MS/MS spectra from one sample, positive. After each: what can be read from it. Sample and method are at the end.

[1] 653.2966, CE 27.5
'55.0550': 0.030 C4H7+ / '92.0931': 0.089 / '220.2335': 0.031 / '331.8090': 0.034 / '391.1914': 0.045 / '405.2059': 0.156 C26H29O4+ / '406.2144': 0.107 / '420.2312': 0.063 / '421.2383': 0.121 / '433.1960': 0.058 /
'452.2252': 0.039 / '465.2278': 0.638 / '479.2440': 0.133 / '488.2112': 0.035 C35H26N3+ (loss of C2H15NO7) / '503.2434': 0.527 / '535.2697': 0.438 / '544.2743': 0.029 / '551.2637': 0.045 / '579.2584': 0.487 C34H35N4O5+ (loss of C3H6O2) / '594.2807': 0.152 /
'621.2644': 0.195 / '653.2957': 1.000 C37H41N4O7+ (precursor)
Result: C37H41N4O7+; most likely C37H40N4O7 as [M+H]+. No structure assigned. Estimated probability 0.76.

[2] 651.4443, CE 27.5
'55.0550': 0.033 C4H7+ / '67.0550': 0.031 C5H7+ / '69.0705': 0.036 C5H9+ / '79.0548': 0.009 / '81.0704': 0.051 C6H9+ / '83.0500': 0.008 / '83.0862': 0.039 C6H11+ / '84.0774': 0.008 / '91.0548': 0.008 / '93.0701': 0.054 C7H9+ /
'95.0857': 0.052 C7H11+ / '107.0857': 0.016 C8H11+ / '109.1015': 0.012 C8H13+ / '121.1016': 0.028 C9H13+ / '131.0863': 0.010 C10H11+ / '145.1007': 0.011 C11H13+ / '259.2789': 0.008 / '303.0196': 0.008 / '309.2028': 0.244 C16H30NaO4+ / '365.2280': 0.116 /
'402.8304': 0.008 / '651.4445': 1.000 C35H64NaO9+ (precursor)
Result: C35H64NaO9+; most likely C35H64O9 as [M+Na]+. No structure assigned. Estimated probability 0.88.

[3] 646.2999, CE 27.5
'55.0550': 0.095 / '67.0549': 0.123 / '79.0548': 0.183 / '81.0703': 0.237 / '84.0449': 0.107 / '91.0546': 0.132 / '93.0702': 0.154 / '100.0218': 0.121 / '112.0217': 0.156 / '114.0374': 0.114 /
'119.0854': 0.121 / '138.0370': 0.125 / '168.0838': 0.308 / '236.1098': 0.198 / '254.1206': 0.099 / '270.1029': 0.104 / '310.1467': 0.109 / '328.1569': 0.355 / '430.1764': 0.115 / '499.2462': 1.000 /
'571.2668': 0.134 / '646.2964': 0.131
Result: Precursor loses C2H5NO2 to 571.2668. By mass alone: 119.0854 C9H11+, 93.0702 C7H9+, 91.0546 C7H7+, 84.0449 C4H6NO+, 81.0703 C6H9+, 79.0548 C6H7+, 67.0549 C5H7+. No confident formula. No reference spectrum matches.

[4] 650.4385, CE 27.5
'60.0816': 0.097 C3H10N+ / '67.0549': 0.041 C5H7+ / '71.0735': 0.055 / '81.0704': 0.054 C6H9+ / '86.0970': 0.493 C5H12N+ / '98.9846': 0.037 / '104.1073': 0.049 C5H14NO+ / '124.9999': 0.366 C2H6O4P+ / '184.0732': 1.000 C5H15NO4P+ / '650.4385': 0.098 C33H65NO9P+ (precursor)
Result: A weak lead: PC 25:1;O, C33H65NO9P, [M]+. Estimated probability 0.70.

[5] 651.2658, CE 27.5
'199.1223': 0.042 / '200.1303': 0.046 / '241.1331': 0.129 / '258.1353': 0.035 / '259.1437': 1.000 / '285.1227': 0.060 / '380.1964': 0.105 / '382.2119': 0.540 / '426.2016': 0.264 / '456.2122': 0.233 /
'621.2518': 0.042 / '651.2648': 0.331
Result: Candidate ion formulas, none certain: C33H39N4O10+ 0.17. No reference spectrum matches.

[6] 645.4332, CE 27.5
'55.0551': 0.013 C4H7+ / '67.0549': 0.044 C5H7+ / '71.0783': 0.010 / '81.0705': 0.015 C6H9+ / '89.0601': 0.019 / '92.0934': 0.011 / '93.0703': 0.013 C7H9+ / '95.0866': 0.012 / '105.0705': 0.059 C8H9+ / '141.1046': 0.011 /
'162.0503': 0.012 / '189.0679': 0.014 / '252.8092': 0.011 / '255.8160': 0.011 / '373.7874': 0.012 / '547.3976': 0.020 / '641.3568': 0.014 / '645.4327': 1.000 C36H62NaO8+ (precursor)
Result: Tentative composition C36H62NaO8+. Estimated probability 0.81.
Chance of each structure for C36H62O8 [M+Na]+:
CCCCCCCCC=CC=C(C)C1OC(=O)CC(OC(C)OCC)CC(OC(C)OCC)C(C)C(OC(C)=O)C=CC1C, p=0.11
CCCCCCCCC=CC=C(C)C1OC(=O)CC(OC(C)OCC)CCC(C)(OC(C)OCC)C(OC(C)=O)C=CC1C, p=0.07
CCCCCCCCC=CC=C(C)C1OC(=O)CC(OCCOCC)CCC(C)(OCCOCC)C(OC(C)=O)C=CC1C, p=0.04
not listed, p=0.78

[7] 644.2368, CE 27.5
'91.0546': 0.225 C7H7+ / '103.0544': 0.186 C8H7+ / '105.0701': 0.146 C8H9+ / '107.0493': 0.426 C7H7O+ / '119.0492': 0.210 C8H7O+ / '131.0490': 0.231 C9H7O+ / '135.0799': 0.106 C9H11O+ / '137.0595': 0.942 C8H9O2+ / '147.0439': 0.160 C9H7O2+ / '149.0596': 0.108 C9H9O2+ /
'151.0751': 0.375 C9H11O2+ / '161.0594': 1.000 C10H9O2+ / '161.0957': 0.247 C11H13O+ / '163.0750': 0.555 C10H11O2+ / '175.0751': 0.125 C11H11O2+ / '189.0905': 0.572 C12H13O2+ / '193.0315': 0.157 C10H9O2S+ / '207.1012': 0.580 C12H15O3+ / '287.1268': 0.171 C17H19O4+ / '311.1264': 0.131 /
'313.1425': 0.160 C19H21O4+ / '331.1532': 0.564 C19H23O5+
Result: C29H42NO13S+; most likely C29H38O13S as [M+NH4]+. No structure assigned. Estimated probability 0.87.

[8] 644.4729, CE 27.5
'55.0551': 0.308 C4H7+ / '67.0549': 0.455 C5H7+ / '69.0706': 0.401 C5H9+ / '79.0547': 0.323 C6H7+ / '81.0704': 0.739 C6H9+ / '83.0862': 0.388 C6H11+ / '91.0546': 0.163 C7H7+ / '93.0702': 0.564 C7H9+ / '95.0859': 1.000 C7H11+ / '97.0649': 0.161 C6H9O+ /
'107.0860': 0.316 C8H11+ / '109.1015': 0.403 C8H13+ / '121.1015': 0.370 C9H13+ / '123.1168': 0.171 C9H15+ / '131.0856': 0.163 C10H11+ / '135.1166': 0.198 C10H15+ / '145.1011': 0.186 C11H13+ / '233.1898': 0.248 C16H25O+ / '251.1999': 0.537 C16H27O2+ / '337.2006': 0.752 C19H29O5+ /
'355.2093': 0.209 / '591.4258': 0.655 C35H59O7+ (loss of 2 H2O + NH3)
Result: Tentative composition C35H66NO9+. Estimated probability 0.84.

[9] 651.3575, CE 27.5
'55.0551': 0.194 C4H7+ / '61.0291': 0.191 C2H5O2+ / '67.0549': 0.835 C5H7+ / '69.0706': 0.217 C5H9+ / '79.0547': 0.282 C6H7+ / '81.0704': 1.000 C6H9+ / '85.0288': 0.141 C4H5O2+ / '91.0393': 0.172 C3H7O3+ / '91.0545': 0.214 C7H7+ / '93.0701': 0.223 C7H9+ /
'95.0859': 0.690 C7H11+ / '105.0701': 0.181 C8H9+ / '109.1015': 0.271 C8H13+ / '119.0856': 0.188 C9H11+ / '121.1014': 0.198 C9H13+ / '123.1170': 0.152 C9H15+ / '133.1008': 0.234 C10H13+ / '135.1168': 0.156 C10H15+ / '217.1950': 0.388 C16H25+ / '235.2049': 0.515 C16H27O+ /
'309.2429': 0.297 C19H33O3+ / '651.3657': 0.293 C31H55O14+ (precursor)
Result: Tentative composition C31H55O14+.

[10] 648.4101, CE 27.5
'55.0551': 0.113 C4H7+ / '67.0549': 0.195 C5H7+ / '69.0705': 0.155 C5H9+ / '79.0548': 0.141 C6H7+ / '81.0704': 0.248 C6H9+ / '93.0702': 0.159 C7H9+ / '95.0859': 0.298 C7H11+ / '103.0546': 0.189 C8H7+ / '109.1015': 0.130 C8H13+ / '121.1011': 0.141 C9H13+ /
'131.0490': 0.619 C9H7O+ / '137.0596': 0.445 C8H9O2+ / '143.0854': 0.136 C11H11+ / '163.0751': 1.000 C10H11O2+ / '171.0800': 0.131 C12H11O+ / '175.0751': 0.203 C11H11O2+ / '177.0908': 0.718 C11H13O2+ / '203.1063': 0.126 C13H15O2+ / '221.1167': 0.148 C13H17O3+ / '251.2000': 0.219 C16H27O2+ /
'269.2103': 0.225 C16H29O3+ / '489.3199': 0.104 C29H45O6+ (loss of C7H13NO3)
Result: Tentative composition C36H58NO9+. Estimated probability 0.81.

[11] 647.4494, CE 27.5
'335.2187': 1.000 C18H32NaO4+
Result: Tentative composition C36H64NaO8+. Estimated probability 0.80.

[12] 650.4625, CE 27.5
'55.0550': 0.434 C4H7+ / '67.0549': 0.831 C5H7+ / '69.0706': 0.297 C5H9+ / '79.0547': 0.879 C6H7+ / '81.0704': 1.000 C6H9+ / '91.0546': 0.440 C7H7+ / '93.0703': 0.772 C7H9+ / '95.0496': 0.345 C6H7O+ / '95.0859': 0.448 C7H11+ / '97.1015': 0.276 C7H13+ /
'105.0703': 0.449 C8H9+ / '107.0858': 0.303 C8H11+ / '109.1015': 0.220 C8H13+ / '119.0854': 0.327 C9H11+ / '121.1013': 0.299 C9H13+ / '123.0803': 0.248 C8H11O+ / '125.0961': 0.215 C8H13O+ / '133.1012': 0.230 C10H13+ / '135.1165': 0.208 C10H15+ / '291.1943': 0.451 /
'307.2265': 0.776 C19H31O3+ / '597.4123': 0.238
Result: C37H64NO8+; most likely C37H60O8 as [M+NH4]+. No structure assigned. Estimated probability 0.80.

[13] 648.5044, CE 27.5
'55.0550': 0.279 C4H7+ / '67.0549': 0.596 C5H7+ / '69.0705': 0.459 C5H9+ / '79.0547': 0.353 C6H7+ / '81.0704': 0.901 C6H9+ / '83.0861': 0.310 C6H11+ / '91.0546': 0.178 C7H7+ / '93.0702': 0.477 C7H9+ / '95.0859': 1.000 C7H11+ / '105.0701': 0.165 C8H9+ /
'107.0855': 0.296 C8H11+ / '109.1015': 0.436 C8H13+ / '119.0857': 0.153 C9H11+ / '121.1011': 0.387 C9H13+ / '133.1008': 0.198 C10H13+ / '135.0441': 0.273 C8H7O2+ / '135.1167': 0.212 C10H15+ / '233.1905': 0.153 C16H25O+ / '251.1998': 0.376 C16H27O2+ / '269.2101': 0.172 /
'503.4086': 0.235 C32H55O4+ (loss of C3H15NO5) / '595.4551': 0.951 C35H63O7+ (loss of 2 H2O + NH3)
Result: Tentative composition C35H70NO9+. Estimated probability 0.62.
Chance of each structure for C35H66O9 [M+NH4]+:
CCCCCC(O)CC(=O)CCCCCC(O)CC(=O)CCCCCC(O)CC(=O)CCCCCC(O)CC(O)CC(C)O, p=0.14
not listed, p=0.86

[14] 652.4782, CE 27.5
'55.0550': 0.443 C4H7+ / '67.0549': 0.687 C5H7+ / '69.0705': 0.238 C5H9+ / '79.0547': 0.609 C6H7+ / '81.0704': 0.632 C6H9+ / '83.0859': 0.333 C6H11+ / '91.0545': 0.506 C7H7+ / '93.0702': 0.532 C7H9+ / '95.0495': 0.346 C6H7O+ / '95.0856': 0.452 C7H11+ /
'97.0649': 0.280 C6H9O+ / '105.0700': 0.488 C8H9+ / '107.0861': 0.375 C8H11+ / '109.1011': 0.239 C8H13+ / '119.0854': 0.498 C9H11+ / '131.0854': 0.296 C10H11+ / '133.1010': 0.459 C10H13+ / '145.1008': 0.322 C11H13+ / '149.0959': 0.290 C10H13O+ / '163.1117': 0.398 C11H15O+ /
'275.2001': 1.000 C18H27O2+ / '293.2090': 0.479
Result: Tentative composition C37H66NO8+. Estimated probability 0.76.

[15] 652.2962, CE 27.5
'53.0394': 0.059 C4H5+ / '61.0291': 0.044 C2H5O2+ / '69.0342': 0.213 C4H5O+ / '71.0499': 0.058 C4H7O+ / '81.0340': 0.231 C5H5O+ / '85.0289': 0.803 C4H5O2+ / '97.0287': 0.321 C5H5O2+ / '99.0444': 0.603 C5H7O2+ / '103.0392': 1.000 C4H7O3+ / '105.0702': 0.191 C8H9+ /
'109.0287': 0.190 C6H5O2+ / '127.0389': 0.930 C6H7O3+ / '133.0647': 0.234 C9H9O+ / '137.0596': 0.271 C8H9O2+ / '145.0494': 0.448 C6H9O4+ / '163.0599': 0.373 C6H11O5+ / '165.0908': 0.480 C10H13O2+ / '177.0918': 0.036 / '271.0815': 0.039 / '289.0916': 0.044 C12H17O8+ /
'307.1021': 0.054 C12H19O9+ / '329.1740': 0.036
Result: Tentative composition C32H46NO13+. Estimated probability 0.84.

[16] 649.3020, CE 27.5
'65.9284': 0.019 / '67.0547': 0.038 C5H7+ / '79.0546': 0.027 C6H7+ / '185.0265': 0.022 / '403.1956': 0.027 / '431.1854': 0.026 / '445.2006': 0.082 C28H29O5+ / '459.2168': 0.099 / '460.2269': 0.039 C32H30NO2+ (loss of C6H11N3O4) / '461.2352': 0.084 /
'473.1930': 0.022 / '503.2411': 0.089 C29H33N3O5+• / '547.2700': 0.114 C34H35N4O3+ (loss of C4H6O3) / '561.2529': 0.032 C36H35NO5+• / '589.2791': 0.256 C36H37N4O4+ (loss of C2H4O2) / '607.2910': 0.033 C36H39N4O5+ (loss of C2H2O) / '626.0062': 0.023 / '649.3011': 1.000 C38H41N4O6+ (precursor)
Result: C38H41N4O6+; most likely C38H40N4O6 as [M+H]+. No structure assigned. Likely class: Tetrapyrroles and derivatives. Estimated probability 0.74.

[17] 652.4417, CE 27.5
'55.0551': 0.805 C4H7+ / '67.0550': 0.845 C5H7+ / '69.0707': 0.449 C5H9+ / '79.0549': 0.639 C6H7+ / '81.0705': 0.984 C6H9+ / '83.0862': 0.499 C6H11+ / '91.0546': 0.761 C7H7+ / '93.0704': 0.883 C7H9+ / '95.0495': 0.702 C6H7O+ / '95.0860': 0.529 C7H11+ /
'105.0701': 0.532 C8H9+ / '107.0494': 0.368 C7H7O+ / '107.0857': 0.397 C8H11+ / '119.0858': 0.636 C9H11+ / '121.1014': 0.395 C9H13+ / '131.0857': 0.384 C10H11+ / '133.1013': 0.381 C10H13+ / '145.1009': 0.403 C11H13+ / '149.0955': 0.459 C10H13O+ / '193.1222': 0.568 C12H17O2+ /
'275.2002': 1.000 C18H27O2+ / '293.2112': 0.724 C18H29O3+
Result: C36H62NO9+; most likely C36H58O9 as [M+NH4]+. No structure assigned. Estimated probability 0.79.

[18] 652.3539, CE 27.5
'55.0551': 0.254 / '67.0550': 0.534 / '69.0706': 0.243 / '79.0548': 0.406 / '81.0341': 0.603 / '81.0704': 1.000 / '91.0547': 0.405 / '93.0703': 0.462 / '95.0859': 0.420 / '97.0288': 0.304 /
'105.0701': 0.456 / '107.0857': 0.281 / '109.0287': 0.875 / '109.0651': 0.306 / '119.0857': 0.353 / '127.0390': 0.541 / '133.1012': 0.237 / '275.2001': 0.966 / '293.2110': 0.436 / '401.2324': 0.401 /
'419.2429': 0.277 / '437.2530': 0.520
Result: By mass alone: 133.1012 C10H13+, 127.0390 C6H7O3+, 119.0857 C9H11+, 109.0651 C7H9O+, 109.0287 C6H5O2+, 107.0857 C8H11+, 105.0701 C8H9+, 97.0288 C5H5O2+, 95.0859 C7H11+, 93.0703 C7H9+, 91.0547 C7H7+, 81.0704 C6H9+, 81.0341 C5H5O+, 79.0548 C6H7+. Commonly read as 91.0547 (benzyl or tropylium), though other structures fit. No confident formula. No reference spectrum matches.

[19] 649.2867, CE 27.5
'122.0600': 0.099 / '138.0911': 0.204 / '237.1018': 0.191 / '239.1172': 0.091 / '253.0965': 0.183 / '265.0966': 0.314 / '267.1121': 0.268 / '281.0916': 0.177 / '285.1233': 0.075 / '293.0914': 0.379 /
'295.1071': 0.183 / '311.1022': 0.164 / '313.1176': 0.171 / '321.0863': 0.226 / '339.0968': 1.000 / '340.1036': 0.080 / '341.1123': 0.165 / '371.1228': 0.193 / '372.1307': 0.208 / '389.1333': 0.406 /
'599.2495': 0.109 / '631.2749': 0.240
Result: Precursor loses H2O to 631.2749. By mass alone: 138.0911 C8H12NO+, 122.0600 C7H8NO+. Candidate ion formulas, none certain: C34H41N4O9+ 0.20. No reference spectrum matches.

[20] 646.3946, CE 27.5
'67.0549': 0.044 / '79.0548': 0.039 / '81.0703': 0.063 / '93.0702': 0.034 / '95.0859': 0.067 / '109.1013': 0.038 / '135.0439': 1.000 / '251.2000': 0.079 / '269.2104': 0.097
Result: Candidate ion formulas, none certain: C36H56NO9+ 0.69. Assuming C36H56NO9+: peaks explained: 269.2104 C16H29O3+, 251.2000 C16H27O2+, 135.0439 C8H7O2+, 95.0859 C7H11+, 81.0703 C6H9+, 67.0549 C5H7+. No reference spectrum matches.

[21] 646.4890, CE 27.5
'55.0551': 0.313 C4H7+ / '67.0550': 0.617 C5H7+ / '69.0706': 0.372 C5H9+ / '79.0548': 0.340 C6H7+ / '81.0704': 0.794 C6H9+ / '83.0861': 0.299 C6H11+ / '91.0547': 0.167 C7H7+ / '93.0703': 0.509 C7H9+ / '95.0859': 1.000 C7H11+ / '107.0859': 0.299 C8H11+ /
'109.1015': 0.411 C8H13+ / '121.1013': 0.381 C9H13+ / '131.0854': 0.132 C10H11+ / '133.1011': 0.177 C10H13+ / '233.1899': 0.199 C16H25O+ / '251.2001': 0.570 C16H27O2+ / '269.2106': 0.279 C16H29O3+ / '343.2477': 0.192 C19H35O5+ / '501.3928': 0.206 C32H53O4+ (loss of C3H15NO5) / '519.4041': 0.177 C32H55O5+ (loss of C3H13NO4) /
'537.4144': 0.229 C32H57O6+ (loss of C3H11NO3) / '611.4510': 0.567 C35H63O8+ (loss of H2O + NH3)
Result: Tentative composition C35H68NO9+.

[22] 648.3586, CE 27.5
'57.0343': 0.291 C3H5O+ / '67.0549': 0.761 C5H7+ / '69.0706': 0.227 C5H9+ / '79.0547': 0.419 C6H7+ / '81.0340': 0.731 C5H5O+ / '81.0704': 0.745 C6H9+ / '85.0289': 0.282 C4H5O2+ / '91.0546': 1.000 C7H7+ / '93.0702': 0.828 C7H9+ / '95.0858': 0.325 C7H11+ /
'107.0857': 0.277 C8H11+ / '109.1016': 0.214 C8H13+ / '119.0857': 0.890 C9H11+ / '121.1010': 0.215 C9H13+ / '137.0959': 0.385 C9H13O+ / '149.1324': 0.220 C11H17+ / '165.0908': 0.338 C10H13O2+ / '239.1276': 0.354 C13H19O4+ / '257.1380': 0.329 C13H21O5+ / '269.1744': 0.591 C15H25O4+ /
'433.2577': 0.669 / '451.2679': 0.768 C25H39O7+ (loss of C6H15NO6)
Result: A weak lead: MGDG 22:4;O3, C31H50O13, [M+NH4]+. Estimated probability 0.77.

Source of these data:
Species named by the depositors: Cycas revoluta
Acquired on: Q Exactive
Dataset: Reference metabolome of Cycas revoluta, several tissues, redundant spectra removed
